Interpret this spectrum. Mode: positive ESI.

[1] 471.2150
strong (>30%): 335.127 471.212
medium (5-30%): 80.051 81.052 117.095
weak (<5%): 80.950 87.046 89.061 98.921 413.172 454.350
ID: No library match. No formula scored well. Fragments with one fitting formula: 89.061 C4H9O2+, 80.051 C5H6N+. It comes off at 840 s.

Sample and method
Source given for the study: unidentified soil organisms
Instrument: TripleTOF 5600
This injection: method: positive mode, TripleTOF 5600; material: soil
Data set: Nitrogen deposition soil samples
Keywords: untargeted soil metabolomics
